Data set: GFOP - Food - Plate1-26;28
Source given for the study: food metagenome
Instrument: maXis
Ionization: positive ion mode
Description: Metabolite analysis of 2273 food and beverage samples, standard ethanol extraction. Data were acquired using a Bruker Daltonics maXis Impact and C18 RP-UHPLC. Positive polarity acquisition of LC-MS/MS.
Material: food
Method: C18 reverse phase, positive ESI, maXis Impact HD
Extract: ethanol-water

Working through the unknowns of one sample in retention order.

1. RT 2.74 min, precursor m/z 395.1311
strong (>30%): 232.0712 [C11H13NaO4+•] 395.1310 [C17H24NaO9+ precursor]
medium (5-30%): 233.0789 [C11H14NaO4+] 219.0192 161.0591 [C10H9O2+] 185.0443 [C8H9O5+] 177.0562 115.0419 170.9954 97.0312 145.0293 [C9H5O2+] 189.0064 98.9749 193.0804 237.0255 231.0163
Annotation: Likely Syringin, COc1cc(C=CCO)cc(OC)c1OC1OC(CO)C(O)C(O)C1O or a close isomer (C17H24O9, [M+Na]+). A better scan would help confirm this. Confidence 0.85.
Possible structures for C17H24O9 [M+Na]+ (probability): Syringin, COc1cc(C=CCO)cc(OC)c1OC1OC(CO)C(O)C(O)C1O: 85%; other: 15%

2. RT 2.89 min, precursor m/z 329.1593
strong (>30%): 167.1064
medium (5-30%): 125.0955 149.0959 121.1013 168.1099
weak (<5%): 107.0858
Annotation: Losses from the precursor: C6H10O5 to 167.1064, C6H12O6 to 149.0959. Candidate ion formulas, none certain: C16H25O7+ (78% of fragment height). The first would be C16H24O7 as [M+H]+. Under C16H25O7+: peaks explained: 167.1064 C10H15O2+, 149.0959 C10H13O+, 125.0955 C8H13O+, 121.1013 C9H13+. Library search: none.

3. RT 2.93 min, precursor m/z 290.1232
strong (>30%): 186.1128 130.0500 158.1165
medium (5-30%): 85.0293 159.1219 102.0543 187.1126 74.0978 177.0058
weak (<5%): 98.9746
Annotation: Small ions: 130.0500 C5H8NO3+, 102.0543 C4H8NO2+. Formula: undetermined. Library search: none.
